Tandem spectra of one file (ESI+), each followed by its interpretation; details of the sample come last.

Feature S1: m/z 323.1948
(67.054, 428) "C5H7+", (69.070, 160) "C5H9+", (80.022, 207), (81.070, 174) "C6H9+", (83.086, 237) "C6H11+", (93.070, 261) "C7H9+", (97.063, 182), (97.947, 154), (107.049, 667) "C7H7O+", (107.084, 173) "C8H11+", (123.117, 236) "C9H15+", (123.995, 205), (133.099, 178), (133.980, 196), (153.054, 1000) "C8H9O3+ (loss of C9H18N2O)", (154.057, 335), (223.145, 160) "C12H19N2O2+ (loss of C5H8O2)", (259.165, 281) "C12H23N2O4+ (loss of C5H4)"
ID: Tentative composition C17H27N2O4+. This spectrum alone may not be enough to confirm it.

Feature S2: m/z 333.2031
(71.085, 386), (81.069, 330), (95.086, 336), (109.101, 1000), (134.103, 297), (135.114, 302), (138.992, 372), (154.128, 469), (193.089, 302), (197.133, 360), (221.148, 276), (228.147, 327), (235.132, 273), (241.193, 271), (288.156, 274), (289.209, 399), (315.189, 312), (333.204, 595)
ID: Fragments with one fitting formula: 109.101 C8H13+, 95.086 C7H11+, 81.069 C6H9+, 71.085 C5H11+.

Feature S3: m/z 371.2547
(57.071, 383) "C4H9+", (67.053, 171) "C5H7+", (85.028, 1000) "C4H5O2+", (86.033, 191), (86.096, 135) "C5H12N+", (122.105, 135), (147.114, 211), (163.109, 156), (167.855, 153), (177.127, 226) "C12H17O+ (loss of C7H18N2O4)", (237.157, 175), (257.189, 175) "C18H25O+ (loss of CH10N2O4)", (281.954, 137), (312.220, 156), (325.254, 134), (339.193, 145), (353.244, 386) "C19H33N2O4+ (loss of H2O)", (371.258, 266) "C19H35N2O5+ precursor"
ID: Tentative composition C19H35N2O5+.

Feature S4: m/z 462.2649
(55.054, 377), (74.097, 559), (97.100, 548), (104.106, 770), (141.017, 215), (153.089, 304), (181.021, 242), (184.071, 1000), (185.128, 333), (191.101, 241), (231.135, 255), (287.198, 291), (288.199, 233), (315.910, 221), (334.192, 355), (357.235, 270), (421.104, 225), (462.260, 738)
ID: Fragments with one fitting formula: 104.106 C5H14NO+, 97.100 C7H13+, 74.097 C4H12N+, 55.054 C4H7+. Often a marker: 104.106 (choline); isomers are possible.

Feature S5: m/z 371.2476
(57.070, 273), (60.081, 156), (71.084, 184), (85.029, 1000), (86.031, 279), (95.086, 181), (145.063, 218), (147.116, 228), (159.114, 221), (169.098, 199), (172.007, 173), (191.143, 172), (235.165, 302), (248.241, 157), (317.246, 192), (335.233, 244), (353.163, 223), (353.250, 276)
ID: Fragments with one fitting formula: 95.086 C7H11+, 85.029 C4H5O2+, 60.081 C3H10N+, 57.070 C4H9+. Often a marker: 85.029 (the acylcarnitine marker); isomers are possible.

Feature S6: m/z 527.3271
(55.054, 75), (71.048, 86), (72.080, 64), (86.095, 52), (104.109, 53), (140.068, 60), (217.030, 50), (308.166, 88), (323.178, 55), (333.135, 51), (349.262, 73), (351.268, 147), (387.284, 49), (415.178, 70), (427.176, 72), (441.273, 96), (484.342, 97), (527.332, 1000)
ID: Fragments with one fitting formula: 72.080 C4H10N+, 55.054 C4H7+.

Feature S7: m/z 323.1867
(79.055, 219) "C6H7+", (81.070, 331) "C6H9+", (95.087, 166), (107.048, 562) "C7H7O+", (121.064, 273) "C8H9O+", (133.100, 221) "C10H13+ (loss of C8H14O5)", (143.082, 148), (151.109, 188), (153.054, 1000) "C8H9O3+ (loss of C10H18O2)", (155.104, 347), (173.131, 136) "C13H17+ (loss of C5H10O5)", (185.130, 137), (215.141, 139), (217.156, 140), (227.176, 135), (251.177, 176), (278.101, 164), (305.181, 147)
ID: Tentative composition C18H27O5+.

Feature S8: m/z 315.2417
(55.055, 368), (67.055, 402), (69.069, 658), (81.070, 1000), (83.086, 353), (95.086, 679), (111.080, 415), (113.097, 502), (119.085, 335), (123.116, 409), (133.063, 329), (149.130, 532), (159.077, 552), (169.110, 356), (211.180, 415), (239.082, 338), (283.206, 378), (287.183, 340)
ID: Tentative formulas, best first: C20H31N2O+, score 0.08. Fragments with one fitting formula: 119.085 C9H11+, 113.097 C7H13O+, 95.086 C7H11+, 83.086 C6H11+, 81.070 C6H9+, 69.069 C5H9+, 67.055 C5H7+, 55.055 C4H7+.

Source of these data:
Organism or sample type: Homo sapiens
Acquired on: 6545 Q-TOF LC/MS
Title: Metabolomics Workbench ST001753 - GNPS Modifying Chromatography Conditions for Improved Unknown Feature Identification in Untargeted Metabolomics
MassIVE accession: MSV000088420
